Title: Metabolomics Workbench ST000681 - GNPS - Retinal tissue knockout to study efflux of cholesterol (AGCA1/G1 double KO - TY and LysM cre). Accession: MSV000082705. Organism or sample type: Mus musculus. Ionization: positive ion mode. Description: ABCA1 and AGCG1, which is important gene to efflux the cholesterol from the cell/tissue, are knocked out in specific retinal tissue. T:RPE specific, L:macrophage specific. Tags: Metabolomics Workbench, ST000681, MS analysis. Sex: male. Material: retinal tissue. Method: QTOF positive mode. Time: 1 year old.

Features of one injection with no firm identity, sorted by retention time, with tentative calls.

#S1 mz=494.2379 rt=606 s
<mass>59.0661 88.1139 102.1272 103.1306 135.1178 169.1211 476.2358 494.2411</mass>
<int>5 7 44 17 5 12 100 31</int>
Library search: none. Formula: undetermined. Small ions: 135.1178 C10H15+, 102.1272 C6H16N+.

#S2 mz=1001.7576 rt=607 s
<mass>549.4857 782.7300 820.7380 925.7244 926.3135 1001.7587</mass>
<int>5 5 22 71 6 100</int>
Tentative composition C65H102NaO6+.
Assigned peaks: 1001.7587 = C65H102NaO6+ (precursor); 820.7380 = C55H96O4+•

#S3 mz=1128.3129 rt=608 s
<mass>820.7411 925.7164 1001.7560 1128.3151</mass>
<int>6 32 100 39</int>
Likely siloxane background ion. A better scan would help confirm this. Confidence 0.93.

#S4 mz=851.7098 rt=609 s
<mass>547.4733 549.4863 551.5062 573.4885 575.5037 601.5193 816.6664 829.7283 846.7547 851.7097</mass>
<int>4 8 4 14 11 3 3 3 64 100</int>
Tentative composition C53H96NaO6+.

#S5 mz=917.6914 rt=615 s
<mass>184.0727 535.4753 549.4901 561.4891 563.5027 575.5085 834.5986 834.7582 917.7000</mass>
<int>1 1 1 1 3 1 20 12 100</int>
Tentative composition C57H98KO6+. Another ion of the same compound would help confirm this.

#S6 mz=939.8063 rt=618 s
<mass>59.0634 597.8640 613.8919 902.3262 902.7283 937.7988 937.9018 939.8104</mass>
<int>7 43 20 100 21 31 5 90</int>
Tentative composition C59H107N2O6+. Another ion of the same compound would help confirm this. Some main peaks are unassigned, so the spectrum may be mixed.

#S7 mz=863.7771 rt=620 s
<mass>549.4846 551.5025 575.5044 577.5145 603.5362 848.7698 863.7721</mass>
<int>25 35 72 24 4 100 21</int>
Tentative composition C53H103N2O6+. Another ion of the same compound would help confirm this. Confidence 0.53.
Assigned peaks: 577.5145 = C32H69N2O6+; 551.5025 = C35H67O4+; 549.4846 = C30H65N2O6+

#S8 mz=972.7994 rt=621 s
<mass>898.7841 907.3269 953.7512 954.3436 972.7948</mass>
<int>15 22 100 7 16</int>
Composition C63H106NO6+; not identified further. Some main peaks are unassigned, so the spectrum may be mixed.

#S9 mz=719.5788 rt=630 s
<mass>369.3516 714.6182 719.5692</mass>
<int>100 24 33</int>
Probably CE 22:6, C49H76O2, as [M+Na]+. Confidence 0.82.

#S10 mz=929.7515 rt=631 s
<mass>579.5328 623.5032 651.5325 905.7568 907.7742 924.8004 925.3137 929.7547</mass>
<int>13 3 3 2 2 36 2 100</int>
Composition C59H102NaO6+; not identified further. Another ion of the same compound would help confirm this.

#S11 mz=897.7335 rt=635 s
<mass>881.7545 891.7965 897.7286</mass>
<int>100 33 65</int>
Composition C55H102KO6+; not identified further. Another ion of the same compound would help confirm this. Some main peaks are unassigned, so the spectrum may be mixed.

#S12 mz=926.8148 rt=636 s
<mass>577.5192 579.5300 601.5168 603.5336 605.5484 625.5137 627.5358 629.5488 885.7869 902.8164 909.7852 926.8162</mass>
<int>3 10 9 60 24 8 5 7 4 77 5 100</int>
Composition C59H108NO6+; not identified further. A better scan would help confirm this.

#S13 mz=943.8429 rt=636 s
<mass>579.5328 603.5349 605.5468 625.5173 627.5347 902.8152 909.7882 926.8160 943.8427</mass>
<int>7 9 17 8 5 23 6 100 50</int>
Tentative composition C59H111N2O6+. Another ion of the same compound would help confirm this. Confidence 0.89.
Assigned peaks: 943.8427 = C59H111N2O6+ (precursor); 926.8160 = C59H108NO6+ (NH3 lost); 902.8152 = C57H108NO6+ (C2H3N lost); 625.5173 = C36H69N2O6+; 605.5468 = C34H73N2O6+; 579.5328 = C37H71O4+

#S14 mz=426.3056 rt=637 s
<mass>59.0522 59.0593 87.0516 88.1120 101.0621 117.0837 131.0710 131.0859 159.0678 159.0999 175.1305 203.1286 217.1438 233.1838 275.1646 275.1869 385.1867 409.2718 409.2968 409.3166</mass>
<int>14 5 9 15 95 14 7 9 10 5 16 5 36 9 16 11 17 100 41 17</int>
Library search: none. Formula: undetermined. Small ions: 131.0859 C10H11+, 88.1120 C5H14N+.

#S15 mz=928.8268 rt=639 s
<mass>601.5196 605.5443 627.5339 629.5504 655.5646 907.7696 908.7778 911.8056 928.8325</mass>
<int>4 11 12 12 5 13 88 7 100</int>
Composition C59H110NO6+; not identified further.

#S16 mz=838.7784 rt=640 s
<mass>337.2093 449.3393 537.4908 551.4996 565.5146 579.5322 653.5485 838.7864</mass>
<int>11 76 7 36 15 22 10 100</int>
Tentative composition C52H104NO6+.

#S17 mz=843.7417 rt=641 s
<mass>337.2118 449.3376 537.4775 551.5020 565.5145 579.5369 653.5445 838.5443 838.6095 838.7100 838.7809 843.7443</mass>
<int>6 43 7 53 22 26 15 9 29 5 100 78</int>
Tentative composition C52H100NaO6+. Another ion of the same compound would help confirm this. Confidence 0.73.
Assigned peaks: 843.7443 = C52H100NaO6+ (precursor); 565.5145 = C34H70NaO4+

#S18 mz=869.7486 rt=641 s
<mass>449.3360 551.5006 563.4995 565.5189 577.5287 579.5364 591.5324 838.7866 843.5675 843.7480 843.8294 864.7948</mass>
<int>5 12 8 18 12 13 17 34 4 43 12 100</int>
Tentative composition C54H102NaO6+. Another ion of the same compound would help confirm this.

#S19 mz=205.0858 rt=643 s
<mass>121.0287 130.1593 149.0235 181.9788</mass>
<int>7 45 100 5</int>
Ion C12H13O3+, likely [M+H]+ of C12H12O3; structure open. Confidence 0.86.
Assigned peaks: 149.0235 = C8H5O3+ (C4H8 lost); 121.0287 = C7H5O2+ (C5H8O lost)
